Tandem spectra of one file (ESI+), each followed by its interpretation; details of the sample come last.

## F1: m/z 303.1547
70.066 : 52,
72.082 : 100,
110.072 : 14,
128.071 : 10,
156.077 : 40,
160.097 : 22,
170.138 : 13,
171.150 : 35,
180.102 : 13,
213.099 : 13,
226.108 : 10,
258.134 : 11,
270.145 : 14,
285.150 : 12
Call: Tentative composition C13H23N2O6+. RT = 5.5 min.
Annotated peaks: 258.134 C12H20NO5+; 226.108 C11H16NO4+; 180.102 C10H14NO2+; 171.150 C9H19N2O+; 160.097 C7H14NO3+; 128.071 C6H10NO2+; 72.082 C4H10N+; 70.066 C4H8N+

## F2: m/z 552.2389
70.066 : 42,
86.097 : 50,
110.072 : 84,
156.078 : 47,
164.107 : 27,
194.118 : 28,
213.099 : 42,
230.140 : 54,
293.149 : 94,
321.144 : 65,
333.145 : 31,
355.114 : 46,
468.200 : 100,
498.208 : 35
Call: Ion C22H38N3O13+, likely [M+H]+ of C22H37N3O13; structure open. RT = 5.5 min.
Annotated peaks: 498.208 C19H34N2O13+•; 468.200 C21H30N3O9+; 230.140 C11H20NO4+; 194.118 C11H16NO2+; 164.107 C10H14NO+; 156.078 C6H10N3O2+; 110.072 C5H8N3+; 86.097 C5H12N+; 70.066 C4H8N+

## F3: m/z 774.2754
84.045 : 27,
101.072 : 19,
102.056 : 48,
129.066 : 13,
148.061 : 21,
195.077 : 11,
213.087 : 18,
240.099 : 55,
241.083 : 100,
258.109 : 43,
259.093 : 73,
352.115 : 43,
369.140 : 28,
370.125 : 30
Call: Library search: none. No confident formula. Small ions: 148.061 C5H10NO4+, 129.066 C5H9N2O2+, 102.056 C4H8NO2+, 101.072 C4H9N2O+, 84.045 C4H6NO+. RT = 5.5 min

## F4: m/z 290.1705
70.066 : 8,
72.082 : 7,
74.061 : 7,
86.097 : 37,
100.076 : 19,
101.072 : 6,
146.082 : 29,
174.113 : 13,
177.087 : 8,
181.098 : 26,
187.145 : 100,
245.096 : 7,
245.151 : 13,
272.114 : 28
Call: Tentative composition C12H24N3O5+. RT = 5.6 min.
Structure candidates for C12H23N3O5 [M+H]+, most likely first: 15% Thr-Ile-Gly, CCC(C)C(NC(=O)C(N)C(C)O)C(=O)NCC(=O)O; 6% Thr-Leu-Gly, CC(C)CC(NC(=O)C(N)C(C)O)C(=O)NCC(=O)O; 79% none of these
Annotated peaks: 245.151 C11H21N2O4+; 187.145 C9H19N2O2+; 181.098 C9H13N2O2+; 177.087 C6H13N2O4+; 174.113 C8H16NO3+; 146.082 C6H12NO3+; 101.072 C4H9N2O+; 100.076 C5H10NO+; 86.097 C5H12N+; 74.061 C3H8NO+; 72.082 C4H10N+; 70.066 C4H8N+

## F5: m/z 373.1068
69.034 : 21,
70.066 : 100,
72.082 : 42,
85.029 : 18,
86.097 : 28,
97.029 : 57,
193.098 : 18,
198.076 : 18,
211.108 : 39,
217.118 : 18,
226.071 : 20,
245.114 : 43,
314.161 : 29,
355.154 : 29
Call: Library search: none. No confident formula. Small ions: 97.029 C5H5O2+, 86.097 C5H12N+, 85.029 C4H5O2+, 72.082 C4H10N+, 70.066 C4H8N+, 69.034 C4H5O+. RT = 5.6 min

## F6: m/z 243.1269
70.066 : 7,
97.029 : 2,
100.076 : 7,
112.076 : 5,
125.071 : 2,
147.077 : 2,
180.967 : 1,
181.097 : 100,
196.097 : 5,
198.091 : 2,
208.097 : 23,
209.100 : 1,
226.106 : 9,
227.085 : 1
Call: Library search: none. No confident formula. Small ions: 100.076 C5H10NO+, 70.066 C4H8N+. RT = 5.6 min

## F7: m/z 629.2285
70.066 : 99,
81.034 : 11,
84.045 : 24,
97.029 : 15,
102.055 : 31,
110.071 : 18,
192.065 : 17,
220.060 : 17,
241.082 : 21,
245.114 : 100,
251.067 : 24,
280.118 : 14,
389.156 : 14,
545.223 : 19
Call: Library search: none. No confident formula. Small ions: 110.071 C5H8N3+, 102.055 C4H8NO2+, 97.029 C5H5O2+, 84.045 C4H6NO+, 81.034 C5H5O+, 70.066 C4H8N+. RT = 5.6 min

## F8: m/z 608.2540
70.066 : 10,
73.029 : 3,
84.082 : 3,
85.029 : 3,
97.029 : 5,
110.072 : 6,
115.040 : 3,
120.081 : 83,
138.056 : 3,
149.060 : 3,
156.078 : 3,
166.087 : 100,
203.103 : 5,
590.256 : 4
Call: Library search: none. Candidate ion formulas, none certain: C39H34N3O4+ 0.12. Small ions: 120.081 C8H10N+, 110.072 C5H8N3+. RT = 5.6 min

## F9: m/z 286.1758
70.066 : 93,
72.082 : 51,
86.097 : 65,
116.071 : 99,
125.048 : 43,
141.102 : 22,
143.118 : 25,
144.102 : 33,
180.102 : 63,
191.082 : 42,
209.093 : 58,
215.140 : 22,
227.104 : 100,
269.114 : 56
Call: Ion C13H24N3O4+, likely [M+H]+ of C13H23N3O4; structure open. Likely class: Carboxylic acids and derivatives. A better scan would help confirm this. RT = 5.6 min.
Structure candidates for C13H23N3O4 [M+H]+, most likely first: 46% Ala-Val-Pro, CC(N)C(=O)NC(C(=O)N1CCCC1C(=O)O)C(C)C; 4% Val-Ala-Pro, CC(NC(=O)C(N)C(C)C)C(=O)N1CCCC1C(=O)O; 3% CC(C)CC(N)C(=O)NCC(=O)N1CCCC1C(=O)O; 47% none of these
Annotated peaks: 227.104 C10H15N2O4+; 215.140 C10H19N2O3+; 209.093 C10H13N2O3+; 191.082 C10H11N2O2+; 180.102 C10H14NO2+; 144.102 C7H14NO2+; 143.118 C7H15N2O+; 141.102 C7H13N2O+; 125.048 C6H7NO2+•; 116.071 C5H10NO2+; 86.097 C5H12N+; 72.082 C4H10N+; 70.066 C4H8N+

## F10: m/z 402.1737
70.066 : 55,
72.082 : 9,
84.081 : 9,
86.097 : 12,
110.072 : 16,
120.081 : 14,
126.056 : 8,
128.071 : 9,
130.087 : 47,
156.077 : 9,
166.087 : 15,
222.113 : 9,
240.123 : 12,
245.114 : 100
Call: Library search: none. No confident formula. Neutral losses: C6H10O5 to 240.123. Small ions: 156.077 C6H10N3O2+, 130.087 C6H12NO2+, 128.071 C6H10NO2+, 126.056 C6H8NO2+, 120.081 C8H10N+, 110.072 C5H8N3+, 86.097 C5H12N+, 84.081 C5H10N+, 72.082 C4H10N+, 70.066 C4H8N+. RT = 5.6 min

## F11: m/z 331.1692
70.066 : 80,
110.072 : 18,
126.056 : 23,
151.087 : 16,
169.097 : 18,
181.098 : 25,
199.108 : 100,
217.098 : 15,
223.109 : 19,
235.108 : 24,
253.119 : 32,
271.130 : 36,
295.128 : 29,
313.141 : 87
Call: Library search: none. No confident formula. Small ions: 126.056 C6H8NO2+, 110.072 C5H8N3+, 70.066 C4H8N+. RT = 5.6 min

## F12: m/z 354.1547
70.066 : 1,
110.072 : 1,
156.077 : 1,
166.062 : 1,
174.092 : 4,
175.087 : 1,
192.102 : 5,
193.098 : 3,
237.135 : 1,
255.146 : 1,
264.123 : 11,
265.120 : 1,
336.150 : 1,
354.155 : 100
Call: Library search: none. No confident formula. Neutral losses: C6H10O5 to 192.102, C6H12O6 to 174.092. Small ions: 156.077 C6H10N3O2+, 110.072 C5H8N3+, 70.066 C4H8N+. RT = 5.6 min

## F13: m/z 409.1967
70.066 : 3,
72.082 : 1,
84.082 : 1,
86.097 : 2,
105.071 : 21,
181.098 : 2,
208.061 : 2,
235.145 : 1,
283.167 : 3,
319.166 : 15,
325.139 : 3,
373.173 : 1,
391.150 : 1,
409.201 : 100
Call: Tentative composition C20H29N2O7+. RT = 5.6 min.
Annotated peaks: 409.201 C20H29N2O7+ (precursor); 319.166 C17H23N2O4+; 283.167 C14H23N2O4+; 235.145 C13H19N2O2+; 208.061 C10H10NO4+; 181.098 C9H13N2O2+; 105.071 C8H9+; 86.097 C5H12N+; 84.082 C5H10N+; 72.082 C4H10N+; 70.066 C4H8N+

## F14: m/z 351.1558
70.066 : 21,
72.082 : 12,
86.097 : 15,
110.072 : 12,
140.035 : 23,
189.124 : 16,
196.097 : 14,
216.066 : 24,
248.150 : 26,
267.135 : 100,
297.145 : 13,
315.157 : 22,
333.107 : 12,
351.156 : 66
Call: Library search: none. Candidate ion formulas, none certain: C17H23N2O6+ 0.10. Small ions: 140.035 C6H6NO3+, 110.072 C5H8N3+, 86.097 C5H12N+, 72.082 C4H10N+, 70.066 C4H8N+. RT = 5.6 min

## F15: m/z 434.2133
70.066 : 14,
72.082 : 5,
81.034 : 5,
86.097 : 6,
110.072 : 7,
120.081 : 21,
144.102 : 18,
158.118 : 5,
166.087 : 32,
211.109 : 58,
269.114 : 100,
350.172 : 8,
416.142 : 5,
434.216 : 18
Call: Tentative composition C18H32N3O9+. This ion alone may not settle the call. RT = 5.6 min.
Annotated peaks: 434.216 C18H32N3O9+ (precursor); 350.172 C17H24N3O5+; 269.114 C12H17N2O5+; 211.109 C10H15N2O3+; 166.087 C9H12NO2+; 158.118 C8H16NO2+; 144.102 C7H14NO2+; 120.081 C8H10N+; 110.072 C5H8N3+; 86.097 C5H12N+; 81.034 C5H5O+; 72.082 C4H10N+; 70.066 C4H8N+

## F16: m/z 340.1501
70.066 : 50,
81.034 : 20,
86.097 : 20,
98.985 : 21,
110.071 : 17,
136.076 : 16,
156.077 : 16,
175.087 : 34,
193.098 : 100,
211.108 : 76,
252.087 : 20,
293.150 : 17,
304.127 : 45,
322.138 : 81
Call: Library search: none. No confident formula. Neutral losses: C5H7NO3 to 211.108. Small ions: 156.077 C6H10N3O2+, 136.076 C8H10NO+, 110.071 C5H8N3+, 86.097 C5H12N+, 81.034 C5H5O+, 70.066 C4H8N+. RT = 5.6 min

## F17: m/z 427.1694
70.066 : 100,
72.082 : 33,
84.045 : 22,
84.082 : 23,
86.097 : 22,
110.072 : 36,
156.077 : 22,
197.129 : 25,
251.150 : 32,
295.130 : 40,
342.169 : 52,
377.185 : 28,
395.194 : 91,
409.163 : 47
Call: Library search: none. No confident formula. Neutral losses: C5H8O4 to 295.130. Small ions: 156.077 C6H10N3O2+, 110.072 C5H8N3+, 86.097 C5H12N+, 84.082 C5H10N+, 84.045 C4H6NO+, 72.082 C4H10N+, 70.066 C4H8N+. RT = 5.6 min

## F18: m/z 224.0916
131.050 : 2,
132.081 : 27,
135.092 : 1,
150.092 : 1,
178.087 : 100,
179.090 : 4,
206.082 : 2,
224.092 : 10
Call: [M+H]+ of C11H13NO4; best candidate, uncertain: 2-(carboxymethylamino)-3-phenylpropanoic acid, O=C(O)CNC(Cc1ccccc1)C(=O)O. Likely class: Carboxylic acids and derivatives. RT = 5.7 min.
Structure candidates for C11H13NO4 [M+H]+, most likely first: 52% 2-(carboxymethylamino)-3-phenylpropanoic acid, O=C(O)CNC(Cc1ccccc1)C(=O)O; 48% none of these
Annotated peaks: 224.092 C11H14NO4+ (precursor); 178.087 C10H12NO2+; 132.081 C9H10N+

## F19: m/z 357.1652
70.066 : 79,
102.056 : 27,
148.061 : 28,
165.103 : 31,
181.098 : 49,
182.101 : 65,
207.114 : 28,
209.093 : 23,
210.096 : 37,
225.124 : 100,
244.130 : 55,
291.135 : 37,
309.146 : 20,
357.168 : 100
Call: Tentative composition C16H25N2O7+. RT = 5.7 min.
Annotated peaks: 357.168 C16H25N2O7+ (precursor); 309.146 C15H21N2O5+; 291.135 C15H19N2O4+; 225.124 C11H17N2O3+; 209.093 C10H13N2O3+; 207.114 C11H15N2O2+; 181.098 C9H13N2O2+; 165.103 C9H13N2O+; 148.061 C5H10NO4+; 102.056 C4H8NO2+; 70.066 C4H8N+

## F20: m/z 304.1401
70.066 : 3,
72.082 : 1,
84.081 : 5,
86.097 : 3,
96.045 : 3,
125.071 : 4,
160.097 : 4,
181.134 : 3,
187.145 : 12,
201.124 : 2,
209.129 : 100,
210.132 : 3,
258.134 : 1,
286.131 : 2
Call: [M+H]+ of C14H17N5O3; best candidate, uncertain: pipemidic acid, CCn1cc(C(=O)O)c(=O)c2cnc(N3CCNCC3)nc21. Likely class: Carboxylic acids and derivatives. RT = 5.7 min.
Structure candidates for C14H17N5O3 [M+H]+, most likely first: 57% pipemidic acid, CCn1cc(C(=O)O)c(=O)c2cnc(N3CCNCC3)nc21; 43% none of these
Annotated peaks: 209.129 C11H17N2O2+; 160.097 C7H14NO3+; 125.071 C6H9N2O+; 84.081 C5H10N+

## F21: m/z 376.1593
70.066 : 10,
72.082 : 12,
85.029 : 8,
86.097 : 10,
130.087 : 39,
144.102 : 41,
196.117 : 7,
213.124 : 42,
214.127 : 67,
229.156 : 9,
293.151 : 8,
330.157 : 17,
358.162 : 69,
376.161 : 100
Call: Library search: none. No confident formula. Neutral losses: CH2O2 to 330.157. Small ions: 144.102 C7H14NO2+, 130.087 C6H12NO2+, 86.097 C5H12N+, 85.029 C4H5O2+, 72.082 C4H10N+, 70.066 C4H8N+. RT = 5.7 min

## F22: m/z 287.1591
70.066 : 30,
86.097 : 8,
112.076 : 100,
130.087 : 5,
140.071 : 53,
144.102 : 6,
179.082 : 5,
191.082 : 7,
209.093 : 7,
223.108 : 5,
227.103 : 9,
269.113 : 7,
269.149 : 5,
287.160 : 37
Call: Tentative composition C13H23N2O5+. RT = 5.7 min.
Annotated peaks: 287.160 C13H23N2O5+ (precursor); 227.103 C10H15N2O4+; 223.108 C11H15N2O3+; 209.093 C10H13N2O3+; 191.082 C10H11N2O2+; 144.102 C7H14NO2+; 140.071 C7H10NO2+; 130.087 C6H12NO2+; 112.076 C6H10NO+; 86.097 C5H12N+; 70.066 C4H8N+

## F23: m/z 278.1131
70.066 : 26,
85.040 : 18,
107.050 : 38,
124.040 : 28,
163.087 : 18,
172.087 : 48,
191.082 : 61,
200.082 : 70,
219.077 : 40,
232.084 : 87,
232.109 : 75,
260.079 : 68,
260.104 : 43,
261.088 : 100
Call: Ion C13H16N3O4+, likely [M+H]+ of C13H15N3O4; structure open. RT = 5.8 min.
Annotated peaks: 261.088 C13H13N2O4+; 260.104 C13H14N3O3+; 232.109 C12H14N3O2+; 219.077 C11H11N2O3+; 200.082 C11H10N3O+; 191.082 C10H11N2O2+; 172.087 C10H10N3+; 163.087 C9H11N2O+; 124.040 C6H6NO2+; 107.050 C7H7O+; 85.040 C3H5N2O+; 70.066 C4H8N+

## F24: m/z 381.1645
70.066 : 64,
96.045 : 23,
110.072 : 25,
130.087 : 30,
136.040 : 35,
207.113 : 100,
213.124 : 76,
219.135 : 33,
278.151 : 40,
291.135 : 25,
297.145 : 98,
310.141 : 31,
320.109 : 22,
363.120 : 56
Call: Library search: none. No confident formula. Small ions: 130.087 C6H12NO2+, 110.072 C5H8N3+, 96.045 C5H6NO+, 70.066 C4H8N+. RT = 5.8 min

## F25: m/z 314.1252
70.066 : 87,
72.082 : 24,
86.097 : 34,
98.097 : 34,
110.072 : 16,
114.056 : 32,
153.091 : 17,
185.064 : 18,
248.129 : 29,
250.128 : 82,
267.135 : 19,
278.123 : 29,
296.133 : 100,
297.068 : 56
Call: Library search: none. No confident formula. Small ions: 114.056 C5H8NO2+, 110.072 C5H8N3+, 98.097 C6H12N+, 86.097 C5H12N+, 72.082 C4H10N+, 70.066 C4H8N+. RT = 5.8 min

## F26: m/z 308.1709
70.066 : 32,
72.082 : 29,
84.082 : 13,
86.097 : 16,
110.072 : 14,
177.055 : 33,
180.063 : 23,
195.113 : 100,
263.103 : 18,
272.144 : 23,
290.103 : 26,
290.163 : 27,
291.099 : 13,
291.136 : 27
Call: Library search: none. Candidate ion formulas, none certain: C14H22N5O3+ 0.53. The first would be C14H21N5O3 as [M+H]+. Assuming C14H22N5O3+: assigned ions: 290.163 C14H20N5O2+, 195.113 C10H15N2O2+, 177.055 C10H9O3+, 110.072 C5H8N3+, 86.097 C5H12N+, 84.082 C5H10N+, 72.082 C4H10N+, 70.066 C4H8N+. RT = 5.8 min

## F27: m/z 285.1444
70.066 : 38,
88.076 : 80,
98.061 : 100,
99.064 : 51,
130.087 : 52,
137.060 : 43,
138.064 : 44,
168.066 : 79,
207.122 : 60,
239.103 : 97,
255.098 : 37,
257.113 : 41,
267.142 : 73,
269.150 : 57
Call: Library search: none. Candidate ion formulas, none certain: C13H21N2O5+ 0.85. The first would be C13H20N2O5 as [M+H]+. Assuming C13H21N2O5+: assigned ions: 255.098 C11H15N2O5+, 239.103 C11H15N2O4+, 168.066 C8H10NO3+, 137.060 C8H9O2+, 130.087 C6H12NO2+, 98.061 C5H8NO+, 88.076 C4H10NO+, 70.066 C4H8N+. Neutral losses: C2H6O to 239.103. RT = 5.8 min

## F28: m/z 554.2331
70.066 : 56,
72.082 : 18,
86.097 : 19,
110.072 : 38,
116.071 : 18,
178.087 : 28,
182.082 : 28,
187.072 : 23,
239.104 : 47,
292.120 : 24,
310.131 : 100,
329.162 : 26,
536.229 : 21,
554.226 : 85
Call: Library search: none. No confident formula. Small ions: 116.071 C5H10NO2+, 110.072 C5H8N3+, 86.097 C5H12N+, 72.082 C4H10N+, 70.066 C4H8N+. RT = 5.8 min

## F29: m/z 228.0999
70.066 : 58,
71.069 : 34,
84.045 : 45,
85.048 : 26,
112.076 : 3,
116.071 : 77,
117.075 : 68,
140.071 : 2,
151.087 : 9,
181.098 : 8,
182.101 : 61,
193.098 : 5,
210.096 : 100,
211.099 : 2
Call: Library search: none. No confident formula. Small ions: 151.087 C8H11N2O+, 116.071 C5H10NO2+, 84.045 C4H6NO+, 70.066 C4H8N+. RT = 5.8 min

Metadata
Source given for the study: cereal vinegar sediment (food)
Mass spectrometer: Q Exactive HF-X
Preparation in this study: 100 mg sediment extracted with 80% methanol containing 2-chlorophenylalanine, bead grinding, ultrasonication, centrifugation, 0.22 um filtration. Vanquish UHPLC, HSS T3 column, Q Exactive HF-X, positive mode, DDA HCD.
This injection: method: positive mode, HSS T3, Q Exactive HF-X; material: cereal vinegar sediment; extract: 80% methanol
Title: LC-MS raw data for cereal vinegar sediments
